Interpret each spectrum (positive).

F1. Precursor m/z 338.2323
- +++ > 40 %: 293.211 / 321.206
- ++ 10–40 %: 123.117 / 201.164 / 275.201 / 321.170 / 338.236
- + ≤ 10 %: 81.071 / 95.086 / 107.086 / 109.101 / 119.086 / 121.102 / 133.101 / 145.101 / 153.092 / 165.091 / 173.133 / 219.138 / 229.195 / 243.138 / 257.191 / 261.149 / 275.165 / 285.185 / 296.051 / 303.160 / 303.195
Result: Ion C19H32NO4+, likely [M+NH4]+ of C19H28O4; structure open. Eluted at 559 s.

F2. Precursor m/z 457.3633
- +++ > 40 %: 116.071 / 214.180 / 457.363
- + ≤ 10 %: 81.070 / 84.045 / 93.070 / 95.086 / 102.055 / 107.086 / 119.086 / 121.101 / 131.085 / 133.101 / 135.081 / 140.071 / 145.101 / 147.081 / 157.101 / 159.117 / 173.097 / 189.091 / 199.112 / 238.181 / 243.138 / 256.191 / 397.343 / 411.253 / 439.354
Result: Ion C25H49N2O5+, likely [M+H]+ of C25H48N2O5; structure open. Confidence 0.71. Eluted at 560 s.
Fragment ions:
116.071 C5H10NO2+
214.180 C12H24NO2+
238.181 C14H24NO2+
397.343 C23H45N2O3+ (loss of C2H4O2)
457.363 C25H49N2O5+ (precursor)

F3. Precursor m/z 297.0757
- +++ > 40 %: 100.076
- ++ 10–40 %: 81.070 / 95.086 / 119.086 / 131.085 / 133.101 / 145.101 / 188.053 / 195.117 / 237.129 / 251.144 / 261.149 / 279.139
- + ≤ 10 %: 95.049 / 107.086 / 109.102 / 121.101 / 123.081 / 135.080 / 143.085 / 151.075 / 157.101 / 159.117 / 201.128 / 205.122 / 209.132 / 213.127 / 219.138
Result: Low-mass fragments fit 123.081 C8H11O+, 109.102 C8H13+, 100.076 C5H10NO+, 95.086 C7H11+, 95.049 C6H7O+, 81.070 C6H9+. No confident formula. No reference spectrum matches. Eluted at 561 s.

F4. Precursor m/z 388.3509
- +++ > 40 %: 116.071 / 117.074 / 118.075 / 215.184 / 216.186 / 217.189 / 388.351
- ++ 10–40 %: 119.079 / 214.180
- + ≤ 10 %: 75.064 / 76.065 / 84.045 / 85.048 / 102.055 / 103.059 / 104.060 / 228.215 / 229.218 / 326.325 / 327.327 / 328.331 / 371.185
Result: Neutral losses: C2H4O2 to 328.331. Low-mass fragments fit 116.071 C5H10NO2+. No confident formula. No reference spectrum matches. Eluted at 564 s.

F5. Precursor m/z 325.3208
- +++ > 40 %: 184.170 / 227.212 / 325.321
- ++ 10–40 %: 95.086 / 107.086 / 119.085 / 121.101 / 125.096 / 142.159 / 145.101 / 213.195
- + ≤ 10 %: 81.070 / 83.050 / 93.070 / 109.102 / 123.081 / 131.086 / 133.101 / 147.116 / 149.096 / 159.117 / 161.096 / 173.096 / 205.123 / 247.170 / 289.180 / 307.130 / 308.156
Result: Low-mass fragments fit 142.159 C9H20N+, 125.096 C8H13O+, 123.081 C8H11O+, 121.101 C9H13+, 119.085 C9H11+, 109.102 C8H13+, 107.086 C8H11+, 95.086 C7H11+, 93.070 C7H9+, 83.050 C5H7O+, 81.070 C6H9+. No confident formula. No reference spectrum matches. Eluted at 566 s.

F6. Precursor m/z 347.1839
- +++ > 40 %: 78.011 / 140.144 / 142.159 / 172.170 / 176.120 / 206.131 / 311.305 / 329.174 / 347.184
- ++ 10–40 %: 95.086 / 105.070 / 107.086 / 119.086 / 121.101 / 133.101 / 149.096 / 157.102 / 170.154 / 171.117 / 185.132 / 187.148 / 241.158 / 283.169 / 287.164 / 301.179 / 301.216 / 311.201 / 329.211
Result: Composition C20H27O5+; not identified further. This scan alone may not settle the call. Confidence 0.97. Eluted at 568 s.
Fragment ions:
95.086 C7H11+
105.070 C8H9+
107.086 C8H11+
119.086 C9H11+
121.101 C9H13+
133.101 C10H13+
149.096 C10H13O+ (loss of C10H14O4)
157.102 C12H13+ (loss of C8H14O5)
171.117 C13H15+ (loss of C7H12O5)
176.120 C12H16O+•
185.132 C14H17+ (loss of C6H10O5)
187.148 C14H19+ (loss of C6H8O5)
206.131 C13H18O2+•
287.164 C18H23O3+ (loss of C2H4O2)
347.184 C20H27O5+ (precursor)

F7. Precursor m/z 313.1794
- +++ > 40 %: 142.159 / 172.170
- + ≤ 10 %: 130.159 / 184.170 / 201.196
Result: Composition C20H25O3+; not identified further. This scan alone may not settle the call. Some main peaks are unassigned, so the spectrum may be mixed. Eluted at 568 s.

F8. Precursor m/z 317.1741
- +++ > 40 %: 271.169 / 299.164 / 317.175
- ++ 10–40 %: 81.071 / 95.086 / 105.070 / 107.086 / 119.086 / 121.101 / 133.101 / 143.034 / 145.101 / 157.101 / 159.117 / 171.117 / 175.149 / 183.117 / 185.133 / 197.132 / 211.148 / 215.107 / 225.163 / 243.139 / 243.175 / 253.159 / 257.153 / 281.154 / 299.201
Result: Ion C19H25O4+, likely [M+H]+ of C19H24O4; structure open. Confidence 0.71. Eluted at 569 s.
Fragment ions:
81.071 C6H9+
95.086 C7H11+
105.070 C8H9+
107.086 C8H11+
119.086 C9H11+ (loss of C10H14O4)
121.101 C9H13+ (loss of C10H12O4)
133.101 C10H13+ (loss of C9H12O4)
143.034 C6H7O4+ (loss of C13H18)
145.101 C11H13+ (loss of C8H12O4)
157.101 C12H13+ (loss of C7H12O4)
159.117 C12H15+ (loss of C7H10O4)
171.117 C13H15+ (loss of C6H10O4)
175.149 C13H19+ (loss of C6H6O4)
183.117 C14H15+ (loss of C5H10O4)
185.133 C14H17+ (loss of C5H8O4)
197.132 C15H17+ (loss of C4H8O4)
211.148 C16H19+ (loss of C3H6O4)
215.107 C14H15O2+ (loss of C5H10O2)
243.139 C16H19O2+ (loss of C3H6O2)
243.175 C17H23O+ (loss of C2H2O3)
253.159 C18H21O+ (loss of CH2O2 + H2O)
271.169 C18H23O2+ (loss of CH2O2)
281.154 C19H21O2+ (loss of 2 H2O)
299.164 C19H23O3+ (loss of H2O)
317.175 C19H25O4+ (precursor)

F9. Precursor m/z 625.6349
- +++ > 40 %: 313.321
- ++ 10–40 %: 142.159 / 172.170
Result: Best ion formula, uncertain: C38H81N4O2+. Confidence 0.69. Eluted at 569 s.
Fragment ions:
142.159 C9H20N+
172.170 C10H22NO+
313.321 C19H41N2O+

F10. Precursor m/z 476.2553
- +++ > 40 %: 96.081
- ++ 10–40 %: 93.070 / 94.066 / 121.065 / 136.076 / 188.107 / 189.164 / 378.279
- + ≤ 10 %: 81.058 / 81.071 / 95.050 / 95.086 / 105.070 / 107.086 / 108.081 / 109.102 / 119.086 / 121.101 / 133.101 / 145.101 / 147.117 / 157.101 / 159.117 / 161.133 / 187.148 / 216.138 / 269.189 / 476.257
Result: Neutral losses: H3PO4 to 378.279. Low-mass fragments fit 161.133 C12H17+, 147.117 C11H15+, 145.101 C11H13+, 136.076 C8H10NO+, 133.101 C10H13+, 121.101 C9H13+, 121.065 C8H9O+, 119.086 C9H11+, 108.081 C7H10N+, 107.086 C8H11+, 105.070 C8H9+, 96.081 C6H10N+, 95.050 C6H7O+, 94.066 C6H8N+, 93.070 C7H9+, 81.071 C6H9+. No confident formula. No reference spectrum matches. Eluted at 570 s.

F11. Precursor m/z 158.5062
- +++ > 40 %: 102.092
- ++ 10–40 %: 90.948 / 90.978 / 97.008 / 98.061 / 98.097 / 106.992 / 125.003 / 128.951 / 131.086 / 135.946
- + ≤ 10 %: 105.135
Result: No confident formula. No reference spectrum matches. Eluted at 570 s.

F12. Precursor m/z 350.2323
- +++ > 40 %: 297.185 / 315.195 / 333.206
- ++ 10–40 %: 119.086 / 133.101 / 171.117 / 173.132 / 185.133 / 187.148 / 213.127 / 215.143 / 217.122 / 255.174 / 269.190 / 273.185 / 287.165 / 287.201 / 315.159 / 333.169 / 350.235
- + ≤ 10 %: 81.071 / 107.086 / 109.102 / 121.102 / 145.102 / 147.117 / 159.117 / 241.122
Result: Ion C20H32NO4+, likely [M+NH4]+ of C20H28O4; structure open. Eluted at 571 s.

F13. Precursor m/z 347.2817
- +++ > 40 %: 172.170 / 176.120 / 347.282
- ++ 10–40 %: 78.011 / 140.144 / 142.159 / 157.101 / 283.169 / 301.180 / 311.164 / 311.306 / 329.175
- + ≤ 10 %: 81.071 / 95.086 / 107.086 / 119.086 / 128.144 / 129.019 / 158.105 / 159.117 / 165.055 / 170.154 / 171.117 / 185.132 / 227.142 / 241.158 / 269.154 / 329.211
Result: Neutral losses: HCl to 311.306. Low-mass fragments fit 142.159 C9H20N+, 140.144 C9H18N+, 129.019 C5H5O4+, 128.144 C8H18N+, 119.086 C9H11+, 107.086 C8H11+, 95.086 C7H11+, 81.071 C6H9+. No confident formula. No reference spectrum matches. Eluted at 571 s.

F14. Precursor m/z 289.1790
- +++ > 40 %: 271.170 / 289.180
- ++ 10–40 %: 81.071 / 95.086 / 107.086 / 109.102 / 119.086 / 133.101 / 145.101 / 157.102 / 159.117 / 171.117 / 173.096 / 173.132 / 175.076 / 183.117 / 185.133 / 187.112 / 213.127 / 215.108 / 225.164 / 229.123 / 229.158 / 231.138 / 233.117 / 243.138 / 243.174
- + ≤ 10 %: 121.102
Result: Best ion formula, uncertain: C18H25O3+. Confidence 0.80. Eluted at 572 s.
Fragment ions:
81.071 C6H9+
95.086 C7H11+ (loss of C11H14O3)
107.086 C8H11+ (loss of C10H14O3)
109.102 C8H13+ (loss of C10H12O3)
119.086 C9H11+ (loss of C9H14O3)
121.102 C9H13+ (loss of C9H12O3)
133.101 C10H13+ (loss of C8H12O3)
145.101 C11H13+ (loss of C7H12O3)
157.102 C12H13+ (loss of C6H12O3)
159.117 C12H15+ (loss of C6H10O3)
171.117 C13H15+ (loss of C5H10O3)
173.096 C12H13O+ (loss of C6H12O2)
173.132 C13H17+ (loss of C5H8O3)
175.076 C11H11O2+ (loss of C7H14O)
183.117 C14H15+ (loss of C4H10O3)
185.133 C14H17+ (loss of C4H8O3)
187.112 C13H15O+ (loss of C5H10O2)
213.127 C15H17O+ (loss of C3H8O2)
215.108 C14H15O2+ (loss of C4H10O)
225.164 C17H21+ (loss of CH2O2 + H2O)
229.123 C15H17O2+ (loss of C3H8O)
231.138 C15H19O2+ (loss of C3H6O)
233.117 C14H17O3+ (loss of C4H8)
243.174 C17H23O+ (loss of CH2O2)
271.170 C18H23O2+ (loss of H2O)
289.180 C18H25O3+ (precursor)

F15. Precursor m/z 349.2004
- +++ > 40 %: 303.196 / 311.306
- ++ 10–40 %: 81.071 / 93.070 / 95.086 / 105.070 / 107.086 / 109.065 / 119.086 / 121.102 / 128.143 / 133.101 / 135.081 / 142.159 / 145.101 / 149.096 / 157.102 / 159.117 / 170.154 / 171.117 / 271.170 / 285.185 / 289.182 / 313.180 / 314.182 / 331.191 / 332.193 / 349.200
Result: Ion C20H29O5+, likely [M+H]+ of C20H28O5; structure open. Confidence 0.80. Eluted at 573 s.
Fragment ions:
81.071 C6H9+
93.070 C7H9+
95.086 C7H11+
105.070 C8H9+
107.086 C8H11+
109.065 C7H9O+
119.086 C9H11+
121.102 C9H13+
133.101 C10H13+
135.081 C9H11O+
145.101 C11H13+
149.096 C10H13O+
157.102 C12H13+ (loss of C8H16O5)
159.117 C12H15+ (loss of C8H14O5)
171.117 C13H15+ (loss of C7H14O5)
271.170 C18H23O2+ (loss of C2H6O3)
285.185 C19H25O2+ (loss of CH2O2 + H2O)
303.196 C19H27O3+ (loss of CH2O2)
313.180 C20H25O3+ (loss of 2 H2O)
331.191 C20H27O4+ (loss of H2O)
349.200 C20H29O5+ (precursor)

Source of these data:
Source given for the study: environmental samples
Acquired on: Q Exactive
Preparation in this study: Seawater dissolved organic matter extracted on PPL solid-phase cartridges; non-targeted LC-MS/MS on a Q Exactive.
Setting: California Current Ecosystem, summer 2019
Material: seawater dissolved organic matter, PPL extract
Extract: PPL solid-phase extraction
Title: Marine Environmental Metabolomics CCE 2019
